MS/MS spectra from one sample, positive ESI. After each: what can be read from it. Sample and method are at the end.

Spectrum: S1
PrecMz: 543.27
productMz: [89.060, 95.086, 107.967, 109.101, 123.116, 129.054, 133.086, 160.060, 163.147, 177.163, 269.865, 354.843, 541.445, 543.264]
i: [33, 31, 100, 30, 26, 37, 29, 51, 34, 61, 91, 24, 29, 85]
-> By mass alone: 163.147 C12H19+, 129.054 C6H9O3+, 123.116 C9H15+, 109.101 C8H13+, 95.086 C7H11+, 89.060 C4H9O2+. Possible markers: 89.060 (polyethylene glycol unit). No confident formula. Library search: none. RT = 1094 s

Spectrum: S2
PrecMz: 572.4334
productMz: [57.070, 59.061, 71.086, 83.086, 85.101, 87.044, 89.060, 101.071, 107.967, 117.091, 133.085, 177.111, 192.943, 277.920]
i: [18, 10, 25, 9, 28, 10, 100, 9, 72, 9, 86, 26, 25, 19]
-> By mass alone: 117.091 C6H13O2+, 101.071 C4H9N2O+, 89.060 C4H9O2+, 87.044 C4H7O2+, 85.101 C6H13+, 83.086 C6H11+, 71.086 C5H11+, 59.061 C2H7N2+, 57.070 C4H9+. Possible markers: 89.060 (polyethylene glycol unit). No confident formula. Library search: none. RT = 1066 s

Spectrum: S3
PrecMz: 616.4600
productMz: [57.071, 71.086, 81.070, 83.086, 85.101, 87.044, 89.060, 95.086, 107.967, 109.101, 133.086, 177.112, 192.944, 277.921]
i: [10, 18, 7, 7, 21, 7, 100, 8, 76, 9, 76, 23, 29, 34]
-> By mass alone: 109.101 C8H13+, 95.086 C7H11+, 89.060 C4H9O2+, 87.044 C4H7O2+, 85.101 C6H13+, 83.086 C6H11+, 81.070 C6H9+, 71.086 C5H11+, 57.071 C4H9+. Possible markers: 89.060 (polyethylene glycol unit). No confident formula. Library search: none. RT = 1055 s

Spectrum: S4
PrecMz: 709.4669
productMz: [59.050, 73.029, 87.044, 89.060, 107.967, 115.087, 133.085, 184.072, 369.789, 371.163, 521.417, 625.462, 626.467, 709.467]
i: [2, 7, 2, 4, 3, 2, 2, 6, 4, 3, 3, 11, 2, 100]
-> By mass alone: 115.087 C5H11N2O+, 89.060 C4H9O2+, 87.044 C4H7O2+, 73.029 C3H5O2+, 59.050 C3H7O+. Possible markers: 89.060 (polyethylene glycol unit). No confident formula. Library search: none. RT = 1047 s

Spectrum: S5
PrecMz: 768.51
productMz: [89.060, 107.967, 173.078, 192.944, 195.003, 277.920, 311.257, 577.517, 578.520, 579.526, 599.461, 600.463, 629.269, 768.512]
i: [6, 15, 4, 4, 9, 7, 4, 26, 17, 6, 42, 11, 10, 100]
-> By mass alone: 89.060 C4H9O2+. Possible markers: 89.060 (polyethylene glycol unit). No confident formula. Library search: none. RT = 1116 s

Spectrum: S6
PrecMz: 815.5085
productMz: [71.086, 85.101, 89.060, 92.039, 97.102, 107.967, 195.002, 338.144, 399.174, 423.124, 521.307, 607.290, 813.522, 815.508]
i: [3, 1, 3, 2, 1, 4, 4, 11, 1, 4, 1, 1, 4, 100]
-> By mass alone: 97.102 C7H13+, 89.060 C4H9O2+, 85.101 C6H13+, 71.086 C5H11+. Possible markers: 89.060 (polyethylene glycol unit). No confident formula. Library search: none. RT = 1121 s

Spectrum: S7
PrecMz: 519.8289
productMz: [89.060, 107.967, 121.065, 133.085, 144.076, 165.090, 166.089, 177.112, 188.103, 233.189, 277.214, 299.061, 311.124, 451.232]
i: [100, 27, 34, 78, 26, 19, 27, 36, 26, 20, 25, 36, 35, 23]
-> By mass alone: 144.076 C5H10N3O2+, 121.065 C8H9O+, 89.060 C4H9O2+. Possible markers: 89.060 (polyethylene glycol unit). No confident formula. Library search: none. RT = 1030 s

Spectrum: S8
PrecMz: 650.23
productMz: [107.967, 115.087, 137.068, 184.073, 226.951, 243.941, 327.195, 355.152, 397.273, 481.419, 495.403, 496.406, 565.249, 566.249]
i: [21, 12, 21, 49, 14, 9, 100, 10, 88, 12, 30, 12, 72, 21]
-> By mass alone: 115.087 C5H11N2O+. No confident formula. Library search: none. RT = 1095 s

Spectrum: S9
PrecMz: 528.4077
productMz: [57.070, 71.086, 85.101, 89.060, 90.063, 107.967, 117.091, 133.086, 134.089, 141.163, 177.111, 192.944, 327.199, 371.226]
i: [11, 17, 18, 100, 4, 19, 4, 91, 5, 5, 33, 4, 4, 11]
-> By mass alone: 141.163 C10H21+, 89.060 C4H9O2+, 85.101 C6H13+, 71.086 C5H11+, 57.070 C4H9+. Possible markers: 89.060 (polyethylene glycol unit). No confident formula. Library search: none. RT = 1065 s

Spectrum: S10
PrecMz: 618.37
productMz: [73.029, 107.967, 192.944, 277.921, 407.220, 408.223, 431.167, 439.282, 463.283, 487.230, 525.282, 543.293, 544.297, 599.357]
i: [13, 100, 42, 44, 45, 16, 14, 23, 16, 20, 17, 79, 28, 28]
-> By mass alone: 73.029 C3H5O2+. No confident formula. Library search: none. RT = 1029 s

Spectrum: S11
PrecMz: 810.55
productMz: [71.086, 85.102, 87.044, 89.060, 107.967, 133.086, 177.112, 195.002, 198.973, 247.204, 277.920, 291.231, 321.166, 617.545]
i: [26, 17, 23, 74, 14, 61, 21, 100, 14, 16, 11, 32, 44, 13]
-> By mass alone: 133.086 C6H13O3+, 89.060 C4H9O2+, 87.044 C4H7O2+, 85.102 C6H13+, 71.086 C5H11+. Possible markers: 133.086 (polyethylene glycol unit), 89.060 (polyethylene glycol unit). No confident formula. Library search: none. RT = 1123 s

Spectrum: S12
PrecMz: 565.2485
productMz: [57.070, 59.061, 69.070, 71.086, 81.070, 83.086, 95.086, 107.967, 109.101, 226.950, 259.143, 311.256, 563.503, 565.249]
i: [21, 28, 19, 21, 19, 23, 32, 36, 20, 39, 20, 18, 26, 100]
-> By mass alone: 109.101 C8H13+, 95.086 C7H11+, 83.086 C6H11+, 81.070 C6H9+, 71.086 C5H11+, 69.070 C5H9+, 59.061 C2H7N2+, 57.070 C4H9+. No confident formula. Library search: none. RT = 1094 s

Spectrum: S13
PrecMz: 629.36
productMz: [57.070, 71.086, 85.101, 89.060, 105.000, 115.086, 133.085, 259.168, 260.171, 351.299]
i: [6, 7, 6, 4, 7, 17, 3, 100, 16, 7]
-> By mass alone: 115.086 C5H11N2O+, 85.101 C6H13+, 71.086 C5H11+, 57.070 C4H9+. No confident formula. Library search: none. RT = 1099 s

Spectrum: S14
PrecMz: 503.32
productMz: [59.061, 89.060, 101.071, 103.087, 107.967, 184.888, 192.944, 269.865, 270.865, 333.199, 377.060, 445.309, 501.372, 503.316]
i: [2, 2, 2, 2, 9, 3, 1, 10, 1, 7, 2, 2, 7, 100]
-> By mass alone: 103.087 C4H11N2O+, 101.071 C4H9N2O+, 89.060 C4H9O2+, 59.061 C2H7N2+. Possible markers: 89.060 (polyethylene glycol unit). No confident formula. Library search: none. RT = 1070 s

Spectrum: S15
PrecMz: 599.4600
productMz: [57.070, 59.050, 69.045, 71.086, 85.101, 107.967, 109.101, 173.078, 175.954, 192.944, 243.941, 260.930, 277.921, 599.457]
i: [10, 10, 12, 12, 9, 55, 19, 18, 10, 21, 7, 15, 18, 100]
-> By mass alone: 109.101 C8H13+, 85.101 C6H13+, 71.086 C5H11+, 69.045 C3H5N2+, 59.050 C3H7O+, 57.070 C4H9+. No confident formula. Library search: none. RT = 1111 s

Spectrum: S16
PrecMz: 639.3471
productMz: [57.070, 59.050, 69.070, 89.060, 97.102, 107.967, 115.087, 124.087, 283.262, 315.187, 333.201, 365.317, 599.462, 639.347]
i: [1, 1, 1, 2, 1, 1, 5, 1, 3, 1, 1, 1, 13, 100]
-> By mass alone: 124.087 C6H10N3+, 115.087 C5H11N2O+, 97.102 C7H13+, 89.060 C4H9O2+, 69.070 C5H9+, 59.050 C3H7O+. No confident formula. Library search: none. RT = 1049 s

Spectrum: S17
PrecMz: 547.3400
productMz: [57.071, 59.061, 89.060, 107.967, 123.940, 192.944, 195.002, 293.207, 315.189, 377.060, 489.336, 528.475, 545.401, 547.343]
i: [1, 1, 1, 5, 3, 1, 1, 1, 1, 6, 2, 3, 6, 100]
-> By mass alone: 89.060 C4H9O2+, 59.061 C2H7N2+, 57.071 C4H9+. Possible markers: 89.060 (polyethylene glycol unit). No confident formula. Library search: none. RT = 1066 s

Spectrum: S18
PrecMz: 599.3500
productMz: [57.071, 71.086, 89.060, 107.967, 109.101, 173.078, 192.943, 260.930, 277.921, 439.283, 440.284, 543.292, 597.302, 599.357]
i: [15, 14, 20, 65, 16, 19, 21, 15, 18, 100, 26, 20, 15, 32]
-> By mass alone: 109.101 C8H13+, 89.060 C4H9O2+, 71.086 C5H11+. Possible markers: 89.060 (polyethylene glycol unit). No confident formula. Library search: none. RT = 1042 s

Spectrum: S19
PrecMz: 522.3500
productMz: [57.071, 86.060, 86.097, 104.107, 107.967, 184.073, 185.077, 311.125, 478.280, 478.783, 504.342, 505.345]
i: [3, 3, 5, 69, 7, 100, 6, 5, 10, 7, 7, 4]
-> By mass alone: 104.107 C5H14NO+, 86.097 C5H12N+. Possible markers: 104.107 (choline). No confident formula. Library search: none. RT = 1036 s

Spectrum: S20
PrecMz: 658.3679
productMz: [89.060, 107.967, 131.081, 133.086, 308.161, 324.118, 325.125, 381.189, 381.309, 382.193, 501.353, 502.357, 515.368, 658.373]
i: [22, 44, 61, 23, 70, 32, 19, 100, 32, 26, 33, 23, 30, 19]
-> By mass alone: 133.086 C6H13O3+, 131.081 C5H11N2O2+, 89.060 C4H9O2+. Possible markers: 133.086 (polyethylene glycol unit), 89.060 (polyethylene glycol unit). No confident formula. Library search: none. RT = 1058 s

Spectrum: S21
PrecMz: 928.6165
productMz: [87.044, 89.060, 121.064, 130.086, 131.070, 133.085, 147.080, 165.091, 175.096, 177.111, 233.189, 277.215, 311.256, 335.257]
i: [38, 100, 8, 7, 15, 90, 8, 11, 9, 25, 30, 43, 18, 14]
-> By mass alone: 89.060 C4H9O2+, 87.044 C4H7O2+. Possible markers: 89.060 (polyethylene glycol unit). No confident formula. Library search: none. RT = 1038 s

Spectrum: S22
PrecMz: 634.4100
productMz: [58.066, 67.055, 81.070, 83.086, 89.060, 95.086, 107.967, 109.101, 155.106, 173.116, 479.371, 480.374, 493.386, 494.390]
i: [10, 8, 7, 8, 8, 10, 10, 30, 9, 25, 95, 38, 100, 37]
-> By mass alone: 109.101 C8H13+, 95.086 C7H11+, 89.060 C4H9O2+, 83.086 C6H11+, 81.070 C6H9+, 67.055 C5H7+, 58.066 C3H8N+. No confident formula. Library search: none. RT = 1063 s

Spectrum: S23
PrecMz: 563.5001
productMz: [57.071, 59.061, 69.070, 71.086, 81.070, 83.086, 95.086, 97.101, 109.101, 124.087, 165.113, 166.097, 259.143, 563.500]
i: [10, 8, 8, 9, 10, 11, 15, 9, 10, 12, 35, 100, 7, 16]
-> By mass alone: 166.097 C8H12N3O+, 124.087 C6H10N3+, 109.101 C8H13+, 97.101 C7H13+, 95.086 C7H11+, 83.086 C6H11+, 81.070 C6H9+, 71.086 C5H11+, 69.070 C5H9+, 59.061 C2H7N2+, 57.071 C4H9+. No confident formula. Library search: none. RT = 1078 s

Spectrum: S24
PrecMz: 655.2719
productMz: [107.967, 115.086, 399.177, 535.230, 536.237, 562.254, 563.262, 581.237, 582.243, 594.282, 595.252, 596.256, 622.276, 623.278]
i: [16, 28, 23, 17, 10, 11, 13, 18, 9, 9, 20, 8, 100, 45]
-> By mass alone: 115.086 C5H11N2O+. No confident formula. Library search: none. RT = 1110 s

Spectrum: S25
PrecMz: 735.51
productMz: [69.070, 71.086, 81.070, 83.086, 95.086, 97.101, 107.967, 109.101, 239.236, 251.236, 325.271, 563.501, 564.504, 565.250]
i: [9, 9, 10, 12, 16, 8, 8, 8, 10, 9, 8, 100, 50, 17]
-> By mass alone: 109.101 C8H13+, 97.101 C7H13+, 95.086 C7H11+, 83.086 C6H11+, 81.070 C6H9+, 71.086 C5H11+, 69.070 C5H9+. No confident formula. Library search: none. RT = 1083 s

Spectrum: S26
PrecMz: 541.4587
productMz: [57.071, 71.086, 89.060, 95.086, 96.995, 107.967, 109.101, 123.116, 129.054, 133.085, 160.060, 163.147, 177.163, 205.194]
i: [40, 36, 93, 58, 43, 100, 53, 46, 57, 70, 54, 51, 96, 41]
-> By mass alone: 163.147 C12H19+, 123.116 C9H15+, 109.101 C8H13+, 95.086 C7H11+, 89.060 C4H9O2+, 71.086 C5H11+, 57.071 C4H9+. Possible markers: 89.060 (polyethylene glycol unit). No confident formula. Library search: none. RT = 1105 s

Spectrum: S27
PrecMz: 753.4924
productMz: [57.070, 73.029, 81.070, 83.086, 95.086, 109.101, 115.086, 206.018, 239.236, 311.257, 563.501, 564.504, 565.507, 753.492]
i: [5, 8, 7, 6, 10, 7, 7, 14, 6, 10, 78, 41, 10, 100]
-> By mass alone: 115.086 C5H11N2O+, 109.101 C8H13+, 95.086 C7H11+, 83.086 C6H11+, 81.070 C6H9+, 73.029 C3H5O2+, 57.070 C4H9+. No confident formula. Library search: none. RT = 1041 s

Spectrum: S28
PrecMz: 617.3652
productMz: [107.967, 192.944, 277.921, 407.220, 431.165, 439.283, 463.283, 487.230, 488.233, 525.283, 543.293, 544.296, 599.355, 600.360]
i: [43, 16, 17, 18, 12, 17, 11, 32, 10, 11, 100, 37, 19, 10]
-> No confident formula. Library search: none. RT = 1040 s

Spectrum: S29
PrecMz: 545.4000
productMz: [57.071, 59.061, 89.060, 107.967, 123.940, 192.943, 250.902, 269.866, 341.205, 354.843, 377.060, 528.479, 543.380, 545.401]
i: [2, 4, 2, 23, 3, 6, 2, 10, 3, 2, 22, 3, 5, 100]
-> By mass alone: 89.060 C4H9O2+, 59.061 C2H7N2+, 57.071 C4H9+. No confident formula. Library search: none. RT = 1114 s

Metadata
Organism: Nostoc punctiforme
Mass spectrometer: Q Exactive
Preparation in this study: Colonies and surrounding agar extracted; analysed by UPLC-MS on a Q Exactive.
Strain: ATCC 29133 (PCC 73102)
Extract: agar surrounding colonies
Genotype: pks2 knockout
Dataset: Nostoc punctiforme ATCC 29133
Repository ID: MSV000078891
